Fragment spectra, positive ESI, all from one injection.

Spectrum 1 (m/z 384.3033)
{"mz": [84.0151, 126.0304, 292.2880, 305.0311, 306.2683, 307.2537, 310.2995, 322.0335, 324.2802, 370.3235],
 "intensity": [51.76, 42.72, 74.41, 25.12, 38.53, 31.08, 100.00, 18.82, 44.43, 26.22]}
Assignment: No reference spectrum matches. No confident formula. Precursor loses C2H4O2 to 324.2802. Eluted at 5.6 min.

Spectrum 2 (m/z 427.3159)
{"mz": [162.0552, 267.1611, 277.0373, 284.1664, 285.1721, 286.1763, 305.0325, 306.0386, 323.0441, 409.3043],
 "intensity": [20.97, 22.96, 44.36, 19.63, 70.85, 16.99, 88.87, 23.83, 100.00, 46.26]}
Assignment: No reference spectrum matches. No confident formula. Precursor loses H2O to 409.3043. Eluted at 5.9 min.

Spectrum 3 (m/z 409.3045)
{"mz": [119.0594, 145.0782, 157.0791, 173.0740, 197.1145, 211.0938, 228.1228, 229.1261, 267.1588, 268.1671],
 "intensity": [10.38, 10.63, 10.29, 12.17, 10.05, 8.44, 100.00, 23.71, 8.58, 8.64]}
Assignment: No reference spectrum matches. No confident formula. Eluted at 6.0 min.

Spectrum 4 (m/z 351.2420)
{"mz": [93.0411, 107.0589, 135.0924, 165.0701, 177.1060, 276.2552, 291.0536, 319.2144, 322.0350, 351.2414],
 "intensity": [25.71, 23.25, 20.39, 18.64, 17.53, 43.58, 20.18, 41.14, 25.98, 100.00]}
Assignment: Ion formula probably C23H31N2O+. This scan alone may not settle the call. Much of the strong signal is not assigned to this ion. Eluted at 5.3 min.

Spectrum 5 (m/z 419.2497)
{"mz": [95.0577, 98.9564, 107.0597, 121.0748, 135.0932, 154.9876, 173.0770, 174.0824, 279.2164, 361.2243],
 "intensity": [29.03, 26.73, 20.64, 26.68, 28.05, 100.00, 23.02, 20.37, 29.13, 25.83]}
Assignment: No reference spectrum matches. No confident formula. By mass alone: 107.0597 C6H7N2+. Eluted at 5.4 min.

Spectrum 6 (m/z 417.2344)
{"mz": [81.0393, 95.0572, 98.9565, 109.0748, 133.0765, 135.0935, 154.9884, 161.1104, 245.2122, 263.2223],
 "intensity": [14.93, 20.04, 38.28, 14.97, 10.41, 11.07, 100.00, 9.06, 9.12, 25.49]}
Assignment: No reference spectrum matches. No confident formula. Eluted at 5.0 min.

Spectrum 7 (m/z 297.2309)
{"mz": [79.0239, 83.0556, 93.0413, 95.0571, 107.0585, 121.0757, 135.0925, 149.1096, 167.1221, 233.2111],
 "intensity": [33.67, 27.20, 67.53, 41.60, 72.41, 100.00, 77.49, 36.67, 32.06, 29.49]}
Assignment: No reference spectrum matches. No confident formula. By mass alone: 121.0757 C7H9N2+. Eluted at 5.4 min.

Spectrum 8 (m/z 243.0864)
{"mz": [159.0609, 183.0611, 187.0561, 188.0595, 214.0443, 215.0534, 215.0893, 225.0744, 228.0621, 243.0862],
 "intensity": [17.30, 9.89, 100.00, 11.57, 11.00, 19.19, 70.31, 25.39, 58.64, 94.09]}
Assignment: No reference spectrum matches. No confident formula. Precursor loses H2O to 225.0744, C2H4 to 215.0534. Eluted at 5.5 min.

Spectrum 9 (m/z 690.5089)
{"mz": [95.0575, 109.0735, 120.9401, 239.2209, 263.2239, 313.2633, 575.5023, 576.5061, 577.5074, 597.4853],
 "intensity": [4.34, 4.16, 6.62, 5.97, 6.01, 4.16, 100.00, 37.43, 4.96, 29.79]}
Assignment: Ion formula probably C37H73NO8P+. Confidence 0.73. Eluted at 7.1 min.
Peak formulas, by exact mass: 597.4853 C32H70O7P+ loss of C5H3NO

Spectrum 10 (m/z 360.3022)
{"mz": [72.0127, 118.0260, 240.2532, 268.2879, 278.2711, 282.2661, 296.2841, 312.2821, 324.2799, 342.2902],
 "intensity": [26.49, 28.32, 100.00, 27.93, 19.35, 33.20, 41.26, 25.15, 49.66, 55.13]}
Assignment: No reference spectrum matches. No confident formula. Precursor loses H2O to 342.2902, 2 H2O to 324.2799, CH2O2 + H2O to 296.2841. Eluted at 5.0 min.

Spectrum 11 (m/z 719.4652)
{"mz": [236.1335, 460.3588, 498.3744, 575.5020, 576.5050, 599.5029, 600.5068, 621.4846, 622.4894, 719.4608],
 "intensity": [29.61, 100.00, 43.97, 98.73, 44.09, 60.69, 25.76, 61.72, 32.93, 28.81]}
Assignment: Ion formula probably C39H69NaO8P+. This scan alone may not settle the call. Eluted at 6.7 min.

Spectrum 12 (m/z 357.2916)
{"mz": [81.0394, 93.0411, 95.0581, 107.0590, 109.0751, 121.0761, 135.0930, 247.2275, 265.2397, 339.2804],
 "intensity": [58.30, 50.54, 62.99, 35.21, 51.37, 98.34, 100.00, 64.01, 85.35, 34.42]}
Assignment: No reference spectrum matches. No confident formula. Precursor loses H2O to 339.2804. By mass alone: 121.0761 C7H9N2+. Eluted at 6.1 min.

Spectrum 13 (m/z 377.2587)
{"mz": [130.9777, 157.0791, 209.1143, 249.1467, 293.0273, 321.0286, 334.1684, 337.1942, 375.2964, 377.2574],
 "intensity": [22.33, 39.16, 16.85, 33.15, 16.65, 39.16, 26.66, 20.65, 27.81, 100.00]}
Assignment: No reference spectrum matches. No confident formula. Eluted at 5.7 min.

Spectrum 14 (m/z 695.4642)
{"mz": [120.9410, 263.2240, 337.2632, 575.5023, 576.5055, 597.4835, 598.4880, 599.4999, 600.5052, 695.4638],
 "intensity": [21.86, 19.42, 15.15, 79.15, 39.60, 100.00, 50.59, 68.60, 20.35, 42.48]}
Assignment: Likely the lipid PA 34:2 (C37H69O8P, [M+Na]+). This scan alone may not settle the call. Confidence 0.85. Eluted at 7.0 min.
Peak formulas, by exact mass: 695.4638 C37H69NaO8P+ precursor; 599.4999 C37H68NaO4+ loss of HO4P; 597.4835 C37H66NaO4+ loss of H3PO4; 575.5023 C35H68NaO4+ loss of C2HO4P

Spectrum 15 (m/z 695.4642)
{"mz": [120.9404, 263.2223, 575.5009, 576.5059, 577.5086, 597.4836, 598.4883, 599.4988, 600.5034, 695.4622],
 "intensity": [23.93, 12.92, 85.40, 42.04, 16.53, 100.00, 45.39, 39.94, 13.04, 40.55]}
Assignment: Likely the lipid PA 34:2 (C37H69O8P, [M+Na]+). This scan alone may not settle the call. Confidence 0.85. Eluted at 7.1 min.
Peak formulas, by exact mass: 695.4622 C37H69NaO8P+ precursor; 599.4988 C37H68NaO4+ loss of HO4P; 597.4836 C37H66NaO4+ loss of H3PO4; 575.5009 C35H68NaO4+ loss of C2HO4P; 263.2223 C14H31O4+

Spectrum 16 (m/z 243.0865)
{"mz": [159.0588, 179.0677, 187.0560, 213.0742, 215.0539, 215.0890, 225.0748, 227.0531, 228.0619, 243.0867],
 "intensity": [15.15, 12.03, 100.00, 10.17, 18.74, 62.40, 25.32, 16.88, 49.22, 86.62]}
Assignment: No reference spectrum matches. No confident formula. Precursor loses H2O to 225.0748, C2H4 to 215.0539, CH2O to 213.0742. Eluted at 6.7 min.

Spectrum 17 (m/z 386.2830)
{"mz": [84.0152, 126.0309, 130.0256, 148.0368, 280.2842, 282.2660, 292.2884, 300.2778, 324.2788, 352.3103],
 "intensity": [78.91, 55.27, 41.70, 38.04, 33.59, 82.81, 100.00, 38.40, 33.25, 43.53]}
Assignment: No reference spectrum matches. No confident formula. Eluted at 5.5 min.

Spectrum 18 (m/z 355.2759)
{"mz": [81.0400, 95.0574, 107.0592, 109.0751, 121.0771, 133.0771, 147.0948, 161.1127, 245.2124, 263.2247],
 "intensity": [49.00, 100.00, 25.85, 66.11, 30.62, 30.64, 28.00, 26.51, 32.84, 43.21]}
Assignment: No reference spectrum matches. No confident formula. Eluted at 5.7 min.

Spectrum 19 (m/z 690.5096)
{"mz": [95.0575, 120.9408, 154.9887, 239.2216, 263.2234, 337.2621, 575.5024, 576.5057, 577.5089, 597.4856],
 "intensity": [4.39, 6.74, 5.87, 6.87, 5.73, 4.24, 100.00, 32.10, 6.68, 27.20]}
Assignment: Ion formula probably C37H73NO8P+. Class: Glycerophospholipids. Confidence 0.73. Eluted at 7.1 min.
Peak formulas, by exact mass: 597.4856 C32H70O7P+ loss of C5H3NO; 154.9887 C6H4O3P+

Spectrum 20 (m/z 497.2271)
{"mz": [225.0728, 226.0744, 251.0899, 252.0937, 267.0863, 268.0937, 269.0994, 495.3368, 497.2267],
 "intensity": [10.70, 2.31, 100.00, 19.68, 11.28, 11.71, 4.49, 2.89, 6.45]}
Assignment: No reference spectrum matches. Ranked ion formulas (unconfirmed): C25H34N2NaO7+, score 0.26. Eluted at 5.9 min.

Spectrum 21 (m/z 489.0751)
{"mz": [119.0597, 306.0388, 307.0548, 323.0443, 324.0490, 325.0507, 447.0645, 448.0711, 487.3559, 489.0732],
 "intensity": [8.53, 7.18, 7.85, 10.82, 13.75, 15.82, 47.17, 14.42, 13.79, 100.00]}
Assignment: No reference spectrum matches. No confident formula. Precursor loses C2H2O to 447.0645. By mass alone: 119.0597 C7H7N2+. Eluted at 7.1 min.

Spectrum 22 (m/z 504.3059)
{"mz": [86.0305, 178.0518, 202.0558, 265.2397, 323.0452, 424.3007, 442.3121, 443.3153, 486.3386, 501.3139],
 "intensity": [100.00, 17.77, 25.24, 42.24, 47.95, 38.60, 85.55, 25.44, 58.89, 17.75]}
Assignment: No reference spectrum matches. No confident formula. Eluted at 5.2 min.

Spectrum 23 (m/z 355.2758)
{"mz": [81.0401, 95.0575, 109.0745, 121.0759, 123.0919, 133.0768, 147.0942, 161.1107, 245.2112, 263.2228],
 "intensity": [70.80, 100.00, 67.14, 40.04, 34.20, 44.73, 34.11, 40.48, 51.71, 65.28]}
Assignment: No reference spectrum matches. No confident formula. By mass alone: 123.0919 C7H11N2+, 121.0759 C7H9N2+. Eluted at 5.8 min.

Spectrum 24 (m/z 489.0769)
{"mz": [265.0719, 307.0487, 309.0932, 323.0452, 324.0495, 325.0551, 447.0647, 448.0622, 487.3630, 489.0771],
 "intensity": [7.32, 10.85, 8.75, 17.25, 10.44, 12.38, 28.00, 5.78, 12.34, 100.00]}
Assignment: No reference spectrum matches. No confident formula. Precursor loses C2H2O to 447.0647. Eluted at 7.2 min.

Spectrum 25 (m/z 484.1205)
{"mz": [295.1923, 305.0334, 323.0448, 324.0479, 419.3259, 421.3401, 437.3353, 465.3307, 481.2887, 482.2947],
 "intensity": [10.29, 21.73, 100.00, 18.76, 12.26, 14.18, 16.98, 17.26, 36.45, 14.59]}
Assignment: Ion formula probably C25H24Cl2N3O3+. Eluted at 5.7 min.

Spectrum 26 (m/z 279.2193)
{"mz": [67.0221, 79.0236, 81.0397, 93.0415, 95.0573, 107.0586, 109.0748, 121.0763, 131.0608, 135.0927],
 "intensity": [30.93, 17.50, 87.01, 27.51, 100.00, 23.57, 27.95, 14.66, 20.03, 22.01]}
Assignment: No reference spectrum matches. No confident formula. By mass alone: 121.0763 C7H9N2+. Eluted at 5.0 min.

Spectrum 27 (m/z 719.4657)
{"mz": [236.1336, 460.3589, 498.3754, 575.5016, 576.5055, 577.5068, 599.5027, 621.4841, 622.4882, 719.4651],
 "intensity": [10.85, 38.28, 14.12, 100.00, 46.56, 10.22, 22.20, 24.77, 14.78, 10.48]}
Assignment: Ion formula probably C39H69NaO8P+. This scan alone may not settle the call. Eluted at 6.7 min.

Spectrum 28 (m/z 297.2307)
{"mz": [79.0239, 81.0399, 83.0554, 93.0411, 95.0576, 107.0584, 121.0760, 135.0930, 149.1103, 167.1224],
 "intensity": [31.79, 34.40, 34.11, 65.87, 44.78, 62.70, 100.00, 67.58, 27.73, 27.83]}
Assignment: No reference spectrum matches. No confident formula. By mass alone: 121.0760 C7H9N2+. Eluted at 5.5 min.

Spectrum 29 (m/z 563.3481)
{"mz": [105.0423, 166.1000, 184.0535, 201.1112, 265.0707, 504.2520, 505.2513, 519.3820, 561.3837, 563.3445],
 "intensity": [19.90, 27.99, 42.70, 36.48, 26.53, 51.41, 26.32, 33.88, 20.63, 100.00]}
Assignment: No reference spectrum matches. No confident formula. Eluted at 5.9 min.

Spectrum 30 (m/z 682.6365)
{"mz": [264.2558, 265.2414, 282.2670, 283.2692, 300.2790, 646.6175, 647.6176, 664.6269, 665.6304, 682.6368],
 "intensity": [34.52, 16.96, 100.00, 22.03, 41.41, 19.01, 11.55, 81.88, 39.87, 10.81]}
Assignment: Ion formula probably C42H84NO5+. Eluted at 7.2 min.

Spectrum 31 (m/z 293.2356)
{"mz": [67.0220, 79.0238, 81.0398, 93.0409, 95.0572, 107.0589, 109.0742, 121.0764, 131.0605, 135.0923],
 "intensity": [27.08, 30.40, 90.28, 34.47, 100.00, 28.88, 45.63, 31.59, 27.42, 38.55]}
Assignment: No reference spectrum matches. No confident formula. By mass alone: 121.0764 C7H9N2+. Eluted at 5.7 min.

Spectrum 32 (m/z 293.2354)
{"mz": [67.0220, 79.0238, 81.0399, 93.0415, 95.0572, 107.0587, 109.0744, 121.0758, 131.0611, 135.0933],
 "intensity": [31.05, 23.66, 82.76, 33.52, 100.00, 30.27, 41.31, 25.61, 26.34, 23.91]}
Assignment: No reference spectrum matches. No confident formula. Eluted at 5.6 min.

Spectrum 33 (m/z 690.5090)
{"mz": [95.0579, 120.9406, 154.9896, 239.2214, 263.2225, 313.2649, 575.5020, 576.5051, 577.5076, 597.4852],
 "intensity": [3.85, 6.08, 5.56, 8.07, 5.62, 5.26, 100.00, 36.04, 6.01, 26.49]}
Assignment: Ion formula probably C37H73NO8P+. Confidence 0.73. Eluted at 7.1 min.
Peak formulas, by exact mass: 597.4852 C32H70O7P+ loss of C5H3NO; 263.2225 C14H31O4+; 154.9896 C6H4O3P+

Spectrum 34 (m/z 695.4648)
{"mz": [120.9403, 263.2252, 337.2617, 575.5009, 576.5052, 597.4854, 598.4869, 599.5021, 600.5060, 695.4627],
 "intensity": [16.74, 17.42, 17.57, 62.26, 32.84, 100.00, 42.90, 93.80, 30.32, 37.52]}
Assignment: Likely the lipid PA 34:2 (C37H69O8P, [M+Na]+). This scan alone may not settle the call. Confidence 0.85. Eluted at 7.0 min.
Peak formulas, by exact mass: 695.4627 C37H69NaO8P+ precursor; 599.5021 C37H68NaO4+ loss of HO4P; 597.4854 C37H66NaO4+ loss of H3PO4; 575.5009 C35H68NaO4+ loss of C2HO4P

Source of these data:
Source: Boletopsis grisea group
Acquired on: impact HD
Study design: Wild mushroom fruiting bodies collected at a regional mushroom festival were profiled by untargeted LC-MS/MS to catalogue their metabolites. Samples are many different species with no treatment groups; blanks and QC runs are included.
Sample: setting: wild collected, mushroom festival, rural; material: mushroom fruiting body tissue; extract: methanol
Project: Mount Pisgah Mushrooms 2019 Samples
